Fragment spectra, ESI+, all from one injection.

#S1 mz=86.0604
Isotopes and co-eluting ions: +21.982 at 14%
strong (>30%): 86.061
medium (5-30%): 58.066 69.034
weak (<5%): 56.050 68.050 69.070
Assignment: Ion C4H8NO+, likely [M+H]+ of C4H7NO; structure open. Confidence 0.88. Observed at 0.7 min. Energy setting: 57.
Structure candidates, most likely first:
- 2-Pyrrolidinone, OC1=NCCC1 as [M+H]+ (0.48)
- gamma-Aminobutyric acid, NCCCC(=O)O as [M+H-H2O]+ (0.03)
- none of these (0.49)
Peaks:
- 56.050 = C3H6N+
- 58.066 = C3H8N+
- 68.050 = C4H6N+
- 69.034 = C4H5O+
- 86.061 = C4H8NO+ (precursor)

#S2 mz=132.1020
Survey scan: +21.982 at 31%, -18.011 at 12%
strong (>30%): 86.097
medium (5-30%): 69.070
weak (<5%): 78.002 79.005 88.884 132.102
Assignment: Ion C6H14NO2+, likely [M+H]+ of C6H13NO2; structure open. Likely class: Carboxylic acids and derivatives. Confidence 0.86. Observed at 0.7 min. Energy setting: 57.
Structure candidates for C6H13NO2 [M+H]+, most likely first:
- Norleucine, CCCCC(N)C(=O)O (0.30)
- Leucine, CC(C)CC(N)C(=O)O (0.11)
- Isoleucine, CCC(C)C(N)C(=O)O (0.04)
- none of these (0.55)
Peaks:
- 69.070 = C5H9+
- 86.097 = C5H12N+
- 132.102 = C6H14NO2+ (precursor)

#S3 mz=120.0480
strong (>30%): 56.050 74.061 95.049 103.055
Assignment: The ion is C4H10NOS+. This ion alone may not settle the call. Observed at 0.7 min. Energy setting: 57.

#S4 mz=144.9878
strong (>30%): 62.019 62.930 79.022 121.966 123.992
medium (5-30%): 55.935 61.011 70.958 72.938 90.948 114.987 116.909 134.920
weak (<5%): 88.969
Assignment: Likely inorganic or metal-containing ion. Confidence 0.80. Observed at 0.6 min. Energy setting: 57.

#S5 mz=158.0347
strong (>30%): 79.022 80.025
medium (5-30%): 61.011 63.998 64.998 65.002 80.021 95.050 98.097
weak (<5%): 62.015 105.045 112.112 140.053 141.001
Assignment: Fragments with one fitting formula: 95.050 C6H7O+. Formula: undetermined. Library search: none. The spectrum may be mixed. Observed at 0.7 min. Energy setting: 57.

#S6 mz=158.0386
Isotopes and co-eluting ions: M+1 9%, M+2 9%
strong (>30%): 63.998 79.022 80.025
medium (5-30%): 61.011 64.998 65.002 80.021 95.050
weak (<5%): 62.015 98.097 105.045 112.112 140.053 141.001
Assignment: The ion is C4H13O2S2+. What was isolated is the M+1 isotope of that ion. Confidence 0.96. Observed at 0.7 min. Energy setting: 57.

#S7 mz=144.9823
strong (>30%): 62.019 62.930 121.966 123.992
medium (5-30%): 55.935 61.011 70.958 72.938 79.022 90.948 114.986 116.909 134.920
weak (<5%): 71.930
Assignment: Likely inorganic or metal-containing ion. This scan alone may not settle the call. Confidence 0.78. The spectrum may be mixed. Observed at 0.6 min. Energy setting: 57.

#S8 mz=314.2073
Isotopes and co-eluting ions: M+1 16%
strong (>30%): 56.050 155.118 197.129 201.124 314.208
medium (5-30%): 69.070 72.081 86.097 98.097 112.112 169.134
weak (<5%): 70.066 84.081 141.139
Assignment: Ion C15H28N3O4+, likely [M+H]+ of C15H27N3O4; structure open. Confidence 0.79. Observed at 0.7 min. Energy setting: 57.
Peaks:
- 56.050 = C3H6N+
- 69.070 = C5H9+
- 70.066 = C4H8N+
- 72.081 = C4H10N+
- 84.081 = C5H10N+
- 86.097 = C5H12N+
- 98.097 = C6H12N+
- 112.112 = C7H14N+
- 141.139 = C8H17N2+
- 155.118 = C8H15N2O+
- 169.134 = C9H17N2O+
- 197.129 = C10H17N2O2+
- 201.124 = C9H17N2O3+
- 314.208 = C15H28N3O4+ (precursor)

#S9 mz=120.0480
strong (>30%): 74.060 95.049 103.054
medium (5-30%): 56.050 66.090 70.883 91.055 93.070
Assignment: Best ion formula, uncertain: C4H10NOS+. This ion alone may not settle the call. Observed at 0.6 min. Energy setting: 57.

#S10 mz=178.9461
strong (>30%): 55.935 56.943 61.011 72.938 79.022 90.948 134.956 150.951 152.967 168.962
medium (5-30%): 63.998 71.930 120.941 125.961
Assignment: Likely inorganic or metal-containing ion. Confidence 0.80. Observed at 0.6 min. Energy setting: 57.

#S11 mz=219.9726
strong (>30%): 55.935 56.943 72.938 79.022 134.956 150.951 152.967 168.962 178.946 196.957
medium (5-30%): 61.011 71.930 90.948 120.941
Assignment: Likely inorganic or metal-containing ion. Confidence 0.80. Observed at 0.6 min. Energy setting: 57.

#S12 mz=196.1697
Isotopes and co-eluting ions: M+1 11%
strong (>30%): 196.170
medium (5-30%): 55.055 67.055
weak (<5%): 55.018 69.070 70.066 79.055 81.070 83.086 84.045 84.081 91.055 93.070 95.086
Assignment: Ion C12H22NO+, likely [M+H]+ of C12H21NO; structure open. Confidence 0.74. Observed at 0.6 min. Energy setting: 57.
Structure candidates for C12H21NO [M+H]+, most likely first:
- 5-[(E)-oct-1-enyl]pyrrolidin-2-one, CCCCCCC=CC1CCC(=O)N1 (0.16)
- none of these (0.84)
Peaks:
- 55.018 = C3H3O+
- 55.055 = C4H7+
- 67.055 = C5H7+
- 69.070 = C5H9+
- 70.066 = C4H8N+
- 79.055 = C6H7+
- 81.070 = C6H9+
- 83.086 = C6H11+
- 84.045 = C4H6NO+
- 84.081 = C5H10N+
- 91.055 = C7H7+
- 93.070 = C7H9+
- 95.086 = C7H11+
- 196.170 = C12H22NO+ (precursor)

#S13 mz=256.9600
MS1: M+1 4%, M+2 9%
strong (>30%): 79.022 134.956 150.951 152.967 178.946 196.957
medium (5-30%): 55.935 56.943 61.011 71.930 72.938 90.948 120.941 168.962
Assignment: Likely inorganic or metal-containing ion. Confidence 0.80. Observed at 0.7 min. Energy setting: 57.

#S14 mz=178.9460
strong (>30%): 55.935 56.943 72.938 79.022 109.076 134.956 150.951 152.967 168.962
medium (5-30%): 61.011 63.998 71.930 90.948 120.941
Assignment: Likely inorganic or metal-containing ion. Confidence 0.80. Observed at 0.7 min. Energy setting: 57.

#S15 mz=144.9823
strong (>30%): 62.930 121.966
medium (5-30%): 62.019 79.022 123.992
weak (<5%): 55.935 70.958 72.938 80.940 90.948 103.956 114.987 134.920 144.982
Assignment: Likely inorganic or metal-containing ion. Confidence 0.80. Observed at 0.7 min. Energy setting: 57.

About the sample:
Mass spectrometer: Thermo Q Exactive HF hybrid Orbitrap
Preparation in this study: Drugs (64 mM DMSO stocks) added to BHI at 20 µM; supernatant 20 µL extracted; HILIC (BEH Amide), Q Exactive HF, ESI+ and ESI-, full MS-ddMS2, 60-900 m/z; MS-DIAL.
Material: bacterial growth medium
Treatment: Lidocaine
Run type: medium control
Medium: Brain Heart Infusion
Dose: 20 µM
Data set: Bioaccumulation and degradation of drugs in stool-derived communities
